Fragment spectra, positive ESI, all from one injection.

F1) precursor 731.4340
55.0551 0.009 (C4H7+)
57.0343 0.014 (C3H5O+)
61.0293 0.038 (C2H5O2+)
67.0551 0.047 (C5H7+)
69.0344 0.027 (C4H5O+)
69.0708 0.016 (C5H9+)
73.0292 0.030 (C3H5O2+)
79.0550 0.030 (C6H7+)
81.0705 0.053 (C6H9+)
83.0862 0.008 (C6H11+)
85.0291 0.037 (C4H5O2+)
91.0397 0.030 (C3H7O3+)
91.0549 0.016 (C7H7+)
93.0706 0.037 (C7H9+)
95.0861 0.027 (C7H11+)
97.0290 0.039 (C5H5O2+)
101.0239 0.015 (C4H5O3+)
105.0704 0.009 (C8H9+)
107.0858 0.019 (C8H11+)
109.1019 0.011 (C8H13+)
121.1015 0.016 (C9H13+)
127.0396 0.010 (C6H7O3+)
133.1015 0.009 (C10H13+)
149.1328 0.013 (C11H17+)
243.0853 0.011 (C9H16NaO6+)
453.2097 0.077 (C21H34NaO9+)
519.2919 0.041
731.4341 1.000 (C39H64NaO11+ (precursor))
Call: Likely formula C39H64O11 ([M+Na]+, ion C39H64NaO11+). Collision energy 27.5.

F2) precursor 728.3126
107.0496 1.000 (C7H7O+)
Call: Tentative composition C34H50NO16+. Collision energy 27.5.

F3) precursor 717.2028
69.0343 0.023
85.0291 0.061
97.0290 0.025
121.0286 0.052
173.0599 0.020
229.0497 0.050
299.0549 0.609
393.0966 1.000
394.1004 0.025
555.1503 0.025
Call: Likely formula C34H36O17 ([M+H]+, ion C34H37O17+). Collision energy 27.5.

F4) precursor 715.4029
55.0550 0.016 (C4H7+)
57.0344 0.022 (C3H5O+)
61.0293 0.051 (C2H5O2+)
67.0551 0.056 (C5H7+)
69.0343 0.033 (C4H5O+)
69.0707 0.015 (C5H9+)
73.0292 0.035 (C3H5O2+)
79.0549 0.036 (C6H7+)
81.0705 0.041 (C6H9+)
85.0291 0.059 (C4H5O2+)
91.0397 0.030 (C3H7O3+)
91.0549 0.062 (C7H7+)
93.0705 0.040 (C7H9+)
95.0860 0.037 (C7H11+)
97.0290 0.041 (C5H5O2+)
101.0239 0.019 (C4H5O3+)
105.0705 0.027 (C8H9+)
107.0862 0.022 (C8H11+)
109.1018 0.017 (C8H13+)
121.1015 0.017 (C9H13+)
127.0394 0.015 (C6H7O3+)
133.1013 0.061 (C10H13+)
219.0991 0.042 (C11H16NaO3+)
243.0847 0.016 (C9H16NaO6+)
303.0697 0.017 (C10H16NaO9+)
437.1780 0.024
519.2930 0.114 (C27H44NaO8+ loss of C11H16O3)
715.4026 1.000 (C38H60NaO11+ (precursor))
Call: Likely formula C38H60O11 ([M+Na]+, ion C38H60NaO11+). Collision energy 27.5.

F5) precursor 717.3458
55.0551 0.010 (C4H7+)
67.0278 0.007
67.0552 0.012 (C5H7+)
79.0550 0.021 (C6H7+)
81.0341 0.010 (C5H5O+)
81.0705 0.015 (C6H9+)
90.0107 0.007
91.0549 0.019 (C7H7+)
93.0704 0.021 (C7H9+)
95.0861 0.011 (C7H11+)
98.9761 0.008
105.0702 0.016 (C8H9+)
107.0499 0.020 (C7H7O+)
109.1020 0.009 (C8H13+)
119.0859 0.012 (C9H11+)
133.1013 0.011 (C10H13+)
152.8329 0.007
159.1163 0.008
161.0965 0.006 (C11H13O+)
171.1178 0.008 (C13H15+)
236.2899 0.009
275.2026 0.010
321.0475 0.009
406.7095 0.007
717.3459 1.000 (C36H54NaO13+ (precursor))
Call: Likely formula C36H54O13 ([M+Na]+, ion C36H54NaO13+). Collision energy 27.5.

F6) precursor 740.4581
55.0551 0.022
67.0551 0.043 (C5H7+)
69.0343 0.024
69.0707 0.030
79.0549 0.032
81.0343 0.050 (C5H5O+)
81.0706 0.049 (C6H9+)
85.0291 0.022
93.0706 0.020
95.0496 0.021
95.0861 0.037
97.0289 0.027
107.0496 1.000 (C7H7O+)
127.0392 0.027
133.0650 0.119 (C9H9O+)
145.0649 0.033
147.0806 0.044 (C10H11O+)
157.0651 0.029
159.0808 0.022
173.0600 0.027
197.0595 0.031
369.2790 0.026
371.2949 0.116 (C25H39O2+)
437.3053 0.064
461.3062 0.021
479.3159 0.044
Call: Tentative composition C39H66NO12+. Collision energy 27.5.

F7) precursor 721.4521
55.0552 0.279 (C4H7+)
67.0551 0.750 (C5H7+)
69.0708 0.195 (C5H9+)
71.0500 0.317 (C4H7O+)
79.0549 0.537 (C6H7+)
81.0342 0.335 (C5H5O+)
81.0706 1.000 (C6H9+)
91.0548 0.571 (C7H7+)
93.0705 0.502 (C7H9+)
95.0861 0.335 (C7H11+)
105.0704 0.455 (C8H9+)
107.0860 0.338 (C8H11+)
109.1017 0.158 (C8H13+)
117.0703 0.216 (C9H9+)
119.0859 0.346 (C9H11+)
121.1016 0.202 (C9H13+)
129.0700 0.147 (C10H9+)
131.0857 0.331 (C10H11+)
133.1015 0.351 (C10H13+)
135.1171 0.185 (C10H15+)
143.0854 0.176 (C11H11+)
145.1013 0.206 (C11H13+)
147.1170 0.204 (C11H15+)
159.1169 0.226 (C12H15+)
171.1168 0.188 (C13H15+)
501.3591 0.219 (C31H49O5+)
503.3733 0.535 (C31H51O5+)
527.3739 0.353 (C33H51O5+ loss of C7H14O6)
Call: Tentative composition C40H65O11+. Collision energy 27.5.

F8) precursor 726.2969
107.0496 1.000 (C7H7O+)
Call: Tentative composition C34H48NO16+. Collision energy 27.5.
Chance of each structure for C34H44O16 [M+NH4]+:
  CC(C)CC(=CC(=O)OCc1ccc(OC2OC(CO)C(O)C(O)C2O)cc1)C(=O)OCc1ccc(OC2OC(CO)C(O)C(O)C2O)cc1, p=0.35
  none of these, p=0.65

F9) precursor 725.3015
53.0395 0.026
69.0344 0.045 (C4H5O+)
79.0548 0.022
81.0343 0.052 (C5H5O+)
81.0705 0.022
85.0292 0.066 (C4H5O2+)
87.0082 0.020
95.0496 0.025
95.0859 0.025
97.0289 0.026
105.0185 0.020
107.0496 1.000 (C7H7O+)
107.0857 0.034
108.0528 0.038
109.0288 0.038
109.0652 0.030
121.1014 0.057 (C9H13+)
127.0392 0.047 (C6H7O3+)
137.0961 0.071 (C9H13O+)
149.0964 0.045 (C10H13O+)
149.1327 0.026
151.1119 0.113 (C10H15O+)
165.1277 0.189 (C11H17O+)
191.1430 0.052 (C13H19O+)
193.1583 0.024
209.1537 0.762 (C13H21O2+)
265.1180 0.039
457.2085 0.107 (C22H33O10+)
Call: Likely formula C35H48O16 ([M+H]+, ion C35H49O16+). Collision energy 27.5.
Chance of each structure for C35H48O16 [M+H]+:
  CCC1OC(Oc2ccc(COC(=O)CC(O)(C(=O)OCc3ccc(OC4OC(CO)C(O)C(O)C4O)cc3)C(C)CC)cc2)C(O)C(O)C1O, p=0.14
  CCC(C)C(O)(CC(=O)OCc1ccc(OC2OC(CO)C(O)C(O)C2O)cc1)C(=O)OCc1ccc(OC2CC(CO)C(O)C(O)C2O)cc1, p=0.09
  none of these, p=0.77

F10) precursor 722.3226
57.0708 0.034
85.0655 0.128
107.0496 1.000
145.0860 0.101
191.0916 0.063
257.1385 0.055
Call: Tentative formulas, best first: C32H52NO17+ (86% of fragment height). Top candidate: [M+NH4]+ of C32H48O17. If C32H52NO17+: main product ions: 257.1385 C13H21O5+, 191.0916 C8H15O5+, 145.0860 C7H13O3+, 107.0496 C7H7O+, 85.0655 C5H9O+. Collision energy 27.5.

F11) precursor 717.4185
55.0551 0.015 (C4H7+)
57.0343 0.014 (C3H5O+)
61.0293 0.042 (C2H5O2+)
67.0550 0.055 (C5H7+)
69.0342 0.026 (C4H5O+)
69.0707 0.013 (C5H9+)
73.0292 0.034 (C3H5O2+)
79.0549 0.038 (C6H7+)
81.0340 0.012 (C5H5O+)
81.0706 0.049 (C6H9+)
83.0498 0.011 (C5H7O+)
85.0291 0.042 (C4H5O2+)
91.0395 0.025 (C3H7O3+)
91.0548 0.023 (C7H7+)
93.0705 0.042 (C7H9+)
95.0861 0.034 (C7H11+)
97.0288 0.032 (C5H5O2+)
99.0445 0.011 (C5H7O2+)
101.0238 0.020 (C4H5O3+)
107.0860 0.025 (C8H11+)
121.1016 0.014 (C9H13+)
127.0392 0.012 (C6H7O3+)
135.1170 0.021 (C10H15+)
221.1148 0.017 (C11H18NaO3+)
243.0845 0.017 (C9H16NaO6+)
439.1943 0.040 (C20H32NaO9+)
519.2922 0.096
717.4179 1.000 (C38H62NaO11+ (precursor))
Call: Likely formula C38H62O11 ([M+Na]+, ion C38H62NaO11+). Collision energy 27.5.

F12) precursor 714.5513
55.0551 0.063 (C4H7+)
57.0706 0.040 (C4H9+)
67.0551 0.143 (C5H7+)
69.0708 0.096 (C5H9+)
79.0549 0.108 (C6H7+)
80.0501 0.042 (C5H6N+)
81.0706 0.132 (C6H9+)
82.0658 0.072 (C5H8N+)
83.0862 0.040 (C6H11+)
91.0549 0.093 (C7H7+)
93.0703 0.102 (C7H9+)
94.0657 0.234 (C6H8N+)
95.0736 0.087
95.0861 0.088 (C7H11+)
96.0812 0.051 (C6H10N+)
105.0704 0.067 (C8H9+)
107.0860 0.053 (C8H11+)
119.0859 0.058 (C9H11+)
121.1013 0.055 (C9H13+)
133.1015 0.058 (C10H13+)
245.2264 0.051 (C18H29+)
250.2535 0.072 (C17H32N+)
262.2531 1.000 (C18H32N+)
272.2593 0.050 (C16H34NO2+)
280.2637 0.074 (C18H34NO+)
504.4764 0.049
516.4777 0.244 (C34H62NO2+ loss of C6H14O7)
534.4882 0.152 (C34H64NO3+ loss of C6H12O6)
Call: A weak lead: HexCer 34:2;O3, C40H75NO9, [M+H]+. Collision energy 27.5.

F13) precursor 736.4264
55.0551 0.031
67.0551 0.073 (C5H7+)
69.0343 0.034
79.0549 0.073 (C6H7+)
81.0342 0.059 (C5H5O+)
81.0705 0.078 (C6H9+)
91.0547 0.039
93.0704 0.051 (C7H9+)
95.0860 0.053 (C7H11+)
97.0289 0.035
105.0703 0.045 (C8H9+)
107.0495 1.000 (C7H7O+)
107.0858 0.030
121.1013 0.030
131.0494 0.029
131.0857 0.031
133.0649 0.052 (C9H9O+)
145.0650 0.075 (C10H9O+)
157.0648 0.102 (C11H9O+)
159.0804 0.034
169.0649 0.029
171.0802 0.041 (C12H11O+)
183.0806 0.038
185.0960 0.042 (C13H13O+)
367.2643 0.067 (C25H35O2+)
391.2627 0.032
433.2750 0.029
475.2845 0.029
Call: Tentative composition C39H62NO12+. Collision energy 27.5.

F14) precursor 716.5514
55.0551 0.030
57.0708 0.293 (C4H9+)
69.0707 0.044 (C5H9+)
71.0863 0.288 (C5H11+)
73.0656 0.077 (C4H9O+)
83.0862 0.049 (C6H11+)
85.1019 0.171 (C6H13+)
87.0447 0.090 (C4H7O2+)
89.0604 1.000 (C4H9O2+)
97.1020 0.042 (C7H13+)
99.1174 0.038
107.0495 0.039
111.1173 0.033
113.1328 0.020
117.0916 0.081 (C6H13O2+)
130.0865 0.021
131.0707 0.032
133.0862 0.530 (C6H13O3+)
161.1172 0.022
177.1124 0.229 (C8H17O4+)
221.1377 0.048
241.2524 0.021
285.2784 0.057
329.3054 0.026
503.3066 0.024
536.5048 0.022
699.5241 0.023
716.5526 0.043 (C36H78NO12+ (precursor))
Call: Tentatively CCCCCCCCCCCCCCOCCOCCOCCOCCOCCOCCOCCOCCOCCOCCOCCO or a related isomer (C36H74O12, [M+NH4]+). Class: Organooxygen compounds. Collision energy 27.5.
Chance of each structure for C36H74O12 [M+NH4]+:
  CCCCCCCCCCCCCCOCCOCCOCCOCCOCCOCCOCCOCCOCCOCCOCCO, p=0.56
  none of these, p=0.44

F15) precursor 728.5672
55.0551 0.065 (C4H7+)
56.0504 0.067 (C3H6N+)
67.0551 0.157 (C5H7+)
69.0708 0.099 (C5H9+)
79.0549 0.140 (C6H7+)
81.0706 0.130 (C6H9+)
82.0658 0.095 (C5H8N+)
83.0862 0.053 (C6H11+)
91.0548 0.109 (C7H7+)
93.0704 0.109 (C7H9+)
94.0658 0.215 (C6H8N+)
95.0736 0.113
95.0861 0.107 (C7H11+)
96.0813 0.052 (C6H10N+)
105.0703 0.082 (C8H9+)
107.0858 0.062 (C8H11+)
108.0811 0.047 (C7H10N+)
109.1017 0.049 (C8H13+)
119.0856 0.065 (C9H11+)
121.1017 0.054 (C9H13+)
236.2376 0.085 (C16H30N+)
248.2375 1.000 (C17H30N+)
262.2534 0.199 (C18H32N+)
300.2894 0.056
518.4908 0.050
530.4937 0.315 (C35H64NO2+ loss of C6H14O7)
532.5088 0.067 (C35H66NO2+ loss of C6H12O7)
548.5036 0.161
Call: A weak lead: HexCer 35:2;O3, C41H77NO9, [M+H]+. Collision energy 27.5.

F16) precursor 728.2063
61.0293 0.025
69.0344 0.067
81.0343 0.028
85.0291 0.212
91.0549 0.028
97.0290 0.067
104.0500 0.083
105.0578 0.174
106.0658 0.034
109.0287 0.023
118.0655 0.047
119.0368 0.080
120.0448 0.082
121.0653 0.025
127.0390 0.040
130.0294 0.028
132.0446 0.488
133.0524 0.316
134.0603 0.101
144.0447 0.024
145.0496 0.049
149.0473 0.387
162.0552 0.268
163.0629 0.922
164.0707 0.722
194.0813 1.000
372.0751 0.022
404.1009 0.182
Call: Precursor loses C12H20O10 to 404.1009. Fragments with one fitting formula: 104.0500 C7H6N+, 97.0290 C5H5O2+, 85.0291 C4H5O2+. Collision energy 27.5.

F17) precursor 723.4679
55.0552 0.240 (C4H7+)
67.0551 0.808 (C5H7+)
69.0343 0.116 (C4H5O+)
69.0708 0.180 (C5H9+)
71.0500 0.291 (C4H7O+)
79.0550 0.468 (C6H7+)
81.0343 0.179 (C5H5O+)
81.0706 1.000 (C6H9+)
83.0499 0.169 (C5H7O+)
91.0549 0.468 (C7H7+)
93.0705 0.445 (C7H9+)
95.0861 0.368 (C7H11+)
105.0705 0.285 (C8H9+)
107.0861 0.270 (C8H11+)
109.1016 0.151 (C8H13+)
119.0859 0.146 (C9H11+)
121.1015 0.182 (C9H13+)
123.1172 0.129 (C9H15+)
131.0859 0.196 (C10H11+)
133.1014 0.254 (C10H13+)
135.1173 0.116 (C10H15+)
145.1013 0.110 (C11H13+)
159.1168 0.130 (C12H15+)
335.2582 0.144 (C21H35O3+)
503.3733 0.231 (C31H51O5+)
505.3903 0.140 (C31H53O5+)
529.3881 0.111
561.4139 0.210
Call: Tentative composition C40H67O11+. Collision energy 27.5.

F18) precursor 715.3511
69.0706 0.012 (C5H9+)
79.0550 0.013 (C6H7+)
81.0706 0.025 (C6H9+)
93.0704 0.013 (C7H9+)
95.0862 0.015 (C7H11+)
103.0548 0.013 (C8H7+)
105.0706 0.012 (C8H9+)
107.0497 0.042 (C7H7O+)
107.0861 0.013 (C8H11+)
131.0493 0.023 (C9H7O+)
137.0599 0.015 (C8H9O2+)
185.0428 0.016 (C6H10NaO5+)
201.0376 0.016 (C6H10NaO6+)
203.0524 0.023 (C6H12NaO6+)
259.0790 0.021 (C9H16NaO7+)
331.1008 0.021 (C12H20NaO9+)
347.0956 0.045 (C12H20NaO10+)
363.0905 0.021 (C12H20NaO11+)
365.1053 0.045
421.1345 0.016 (C17H25O12+)
483.2222 0.023 (C22H36NaO10+)
493.1550 0.028 (C18H30NaO14+)
535.1989 0.012
553.2975 0.111
563.2335 0.013
577.2480 0.014 (C24H42NaO14+ loss of C9H14O)
645.2741 0.016 (C28H46NaO15+ loss of C5H10)
715.3510 1.000 (C33H56NaO15+ (precursor))
Call: Likely formula C33H56O15 ([M+Na]+, ion C33H56NaO15+). Collision energy 27.5.

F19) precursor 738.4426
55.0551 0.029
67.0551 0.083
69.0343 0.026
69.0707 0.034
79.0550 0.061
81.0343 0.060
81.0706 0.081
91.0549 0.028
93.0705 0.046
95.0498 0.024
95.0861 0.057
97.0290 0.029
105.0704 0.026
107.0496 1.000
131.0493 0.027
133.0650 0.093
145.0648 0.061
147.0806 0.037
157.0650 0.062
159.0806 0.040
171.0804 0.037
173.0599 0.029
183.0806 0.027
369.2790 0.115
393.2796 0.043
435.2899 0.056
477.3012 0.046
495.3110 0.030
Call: Fragments with one fitting formula: 145.0648 C10H9O+, 107.0496 C7H7O+, 95.0861 C7H11+, 81.0706 C6H9+, 81.0343 C5H5O+. Collision energy 27.5.

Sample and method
Source given for the study: Bletilla striata
Instrument: Q Exactive
Dataset: Reference metabolome of Bletilla striata, several tissues, redundant spectra removed
